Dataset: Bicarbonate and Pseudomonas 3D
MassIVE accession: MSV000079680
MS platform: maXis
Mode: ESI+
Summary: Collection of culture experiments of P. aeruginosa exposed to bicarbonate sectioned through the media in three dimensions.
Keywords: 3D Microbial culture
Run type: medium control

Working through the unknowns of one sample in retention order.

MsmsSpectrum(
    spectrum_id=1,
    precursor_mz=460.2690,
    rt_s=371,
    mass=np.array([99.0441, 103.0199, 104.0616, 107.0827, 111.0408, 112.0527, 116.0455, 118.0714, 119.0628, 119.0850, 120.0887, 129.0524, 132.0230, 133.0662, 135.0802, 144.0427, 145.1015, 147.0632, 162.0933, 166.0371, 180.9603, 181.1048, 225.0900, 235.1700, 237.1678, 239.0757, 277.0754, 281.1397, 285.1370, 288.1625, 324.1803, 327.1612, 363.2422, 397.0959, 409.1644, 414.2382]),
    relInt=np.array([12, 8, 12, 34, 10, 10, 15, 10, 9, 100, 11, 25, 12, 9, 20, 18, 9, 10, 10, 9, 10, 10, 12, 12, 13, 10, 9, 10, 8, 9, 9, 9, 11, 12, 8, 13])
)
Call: Low-mass fragments fit 145.1015 C11H13+, 119.0850 C9H11+.

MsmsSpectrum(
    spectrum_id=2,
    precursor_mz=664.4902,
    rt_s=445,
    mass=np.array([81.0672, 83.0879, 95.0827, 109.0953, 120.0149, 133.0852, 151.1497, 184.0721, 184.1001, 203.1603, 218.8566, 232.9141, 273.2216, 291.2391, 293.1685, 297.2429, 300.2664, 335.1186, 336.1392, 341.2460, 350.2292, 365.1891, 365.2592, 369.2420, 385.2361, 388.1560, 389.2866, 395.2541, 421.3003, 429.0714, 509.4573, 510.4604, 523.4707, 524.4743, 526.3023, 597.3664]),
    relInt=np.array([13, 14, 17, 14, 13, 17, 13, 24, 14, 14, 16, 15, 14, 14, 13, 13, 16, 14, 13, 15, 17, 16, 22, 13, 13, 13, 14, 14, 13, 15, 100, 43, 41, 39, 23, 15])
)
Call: Ion formula probably C35H71NO8P+. Likely class: Glycerophospholipids.
Annotated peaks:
m/z 184.0721 C5H15NO4P+
m/z 273.2216 C19H29O+
m/z 297.2429 C18H33O3+
m/z 300.2664 C21H34N+
m/z 369.2420 C17H38O6P+
m/z 385.2361 C17H38O7P+
m/z 395.2541 C19H40O6P+
m/z 509.4573 C32H61O4+ (C3H10NO4P lost)
m/z 523.4707 C33H63O4+ (C2H8NO4P lost)

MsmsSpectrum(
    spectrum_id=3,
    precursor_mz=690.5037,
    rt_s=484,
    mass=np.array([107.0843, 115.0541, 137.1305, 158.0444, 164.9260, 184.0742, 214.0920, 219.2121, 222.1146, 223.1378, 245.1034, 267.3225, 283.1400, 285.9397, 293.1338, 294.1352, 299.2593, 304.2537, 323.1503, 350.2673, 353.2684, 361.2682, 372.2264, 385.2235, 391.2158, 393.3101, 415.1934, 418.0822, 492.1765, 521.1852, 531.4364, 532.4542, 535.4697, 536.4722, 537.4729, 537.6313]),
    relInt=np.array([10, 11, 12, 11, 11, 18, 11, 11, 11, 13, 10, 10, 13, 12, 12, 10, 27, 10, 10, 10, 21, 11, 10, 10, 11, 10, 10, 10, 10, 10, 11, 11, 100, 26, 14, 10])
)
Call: Ion formula probably C37H73NO8P+.
Annotated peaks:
m/z 107.0843 C8H11+
m/z 115.0541 C9H7+
m/z 158.0444 C6H8NO4+
m/z 219.2121 C16H27+
m/z 294.1352 C15H20NO5+
m/z 299.2593 C18H35O3+
m/z 350.2673 C21H36NO3+
m/z 353.2684 C21H37O4+
m/z 393.3101 C21H46O4P+
m/z 531.4364 C34H59O4+ (C3H14NO4P lost)
m/z 535.4697 C34H63O4+ (C3H10NO4P lost)

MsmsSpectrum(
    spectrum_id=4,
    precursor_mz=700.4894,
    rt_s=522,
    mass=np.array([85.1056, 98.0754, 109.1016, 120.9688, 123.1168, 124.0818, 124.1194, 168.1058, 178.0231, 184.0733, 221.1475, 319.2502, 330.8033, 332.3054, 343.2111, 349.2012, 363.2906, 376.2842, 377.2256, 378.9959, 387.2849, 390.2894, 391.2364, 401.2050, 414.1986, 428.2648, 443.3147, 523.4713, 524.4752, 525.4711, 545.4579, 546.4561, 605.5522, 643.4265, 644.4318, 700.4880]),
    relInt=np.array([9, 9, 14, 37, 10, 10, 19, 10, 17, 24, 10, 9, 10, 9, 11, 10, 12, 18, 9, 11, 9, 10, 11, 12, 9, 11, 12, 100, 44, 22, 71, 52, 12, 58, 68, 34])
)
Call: Tentatively the lipid PE 31:0 (C36H72NO8P, [M+Na]+).
Annotated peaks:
m/z 109.1016 C8H13+
m/z 120.9688 C2H2O4P+
m/z 123.1168 C9H15+
m/z 178.0231 C3H10NNaO4P+
m/z 349.2012 C20H29O5+
m/z 363.2906 C23H39O3+
m/z 401.2050 C18H35NaO6P+
m/z 414.1986 C18H34NNaO6P+
m/z 443.3147 C21H48O7P+
m/z 545.4579 C35H61O4+ (CH11NNaO4P lost)
m/z 643.4265 C33H65NaO8P+ (C3H7N lost)
m/z 700.4880 C36H72NNaO8P+ (precursor)

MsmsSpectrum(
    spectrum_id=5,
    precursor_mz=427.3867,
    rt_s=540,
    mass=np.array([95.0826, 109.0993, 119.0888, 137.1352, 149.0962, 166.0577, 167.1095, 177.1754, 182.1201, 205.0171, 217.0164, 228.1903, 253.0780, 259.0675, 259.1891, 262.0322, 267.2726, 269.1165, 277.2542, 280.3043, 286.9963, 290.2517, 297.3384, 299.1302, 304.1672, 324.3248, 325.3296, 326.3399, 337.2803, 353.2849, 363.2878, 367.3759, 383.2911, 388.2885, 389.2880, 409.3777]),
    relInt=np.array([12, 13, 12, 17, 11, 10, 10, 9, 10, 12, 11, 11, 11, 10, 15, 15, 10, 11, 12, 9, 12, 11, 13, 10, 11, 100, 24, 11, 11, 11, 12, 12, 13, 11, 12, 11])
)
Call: Ion formula probably C25H51N2O3+. Some main peaks are unassigned, so the spectrum may be mixed.

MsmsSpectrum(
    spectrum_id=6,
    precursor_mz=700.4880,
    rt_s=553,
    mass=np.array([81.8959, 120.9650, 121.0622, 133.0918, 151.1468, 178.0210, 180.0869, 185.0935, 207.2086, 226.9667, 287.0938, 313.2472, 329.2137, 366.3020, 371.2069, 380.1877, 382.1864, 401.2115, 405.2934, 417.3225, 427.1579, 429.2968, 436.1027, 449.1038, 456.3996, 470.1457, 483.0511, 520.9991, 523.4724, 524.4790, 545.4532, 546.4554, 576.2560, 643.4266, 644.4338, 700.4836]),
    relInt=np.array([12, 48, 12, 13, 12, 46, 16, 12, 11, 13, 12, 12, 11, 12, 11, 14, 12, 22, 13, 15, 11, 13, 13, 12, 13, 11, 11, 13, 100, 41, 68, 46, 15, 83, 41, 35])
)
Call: Ion formula probably C36H72NNaO8P+. Likely class: Glycerophospholipids.
Annotated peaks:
m/z 121.0622 C6H10NaO+
m/z 151.1468 C11H19+
m/z 180.0869 C6H14NO5+
m/z 429.2968 C20H46O7P+
m/z 643.4266 C33H65NaO8P+ (C3H7N lost)
m/z 700.4836 C36H72NNaO8P+ (precursor)

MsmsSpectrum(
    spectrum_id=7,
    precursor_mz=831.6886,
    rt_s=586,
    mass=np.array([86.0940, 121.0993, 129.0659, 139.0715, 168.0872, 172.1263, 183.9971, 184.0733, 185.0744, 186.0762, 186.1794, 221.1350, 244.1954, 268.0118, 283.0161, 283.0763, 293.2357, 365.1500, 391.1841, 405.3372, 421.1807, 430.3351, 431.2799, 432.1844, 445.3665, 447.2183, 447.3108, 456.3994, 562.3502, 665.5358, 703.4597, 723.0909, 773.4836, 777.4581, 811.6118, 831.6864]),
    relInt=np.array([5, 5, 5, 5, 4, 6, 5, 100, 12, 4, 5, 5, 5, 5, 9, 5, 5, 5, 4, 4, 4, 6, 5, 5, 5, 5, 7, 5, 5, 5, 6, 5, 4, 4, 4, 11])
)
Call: Ion formula probably C47H96N2O7P+. This scan alone may not settle the call.
Annotated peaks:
m/z 129.0659 C5H9N2O2+
m/z 139.0715 C3H11N2O4+
m/z 184.0733 C5H15NO4P+
m/z 831.6864 C47H96N2O7P+ (precursor)
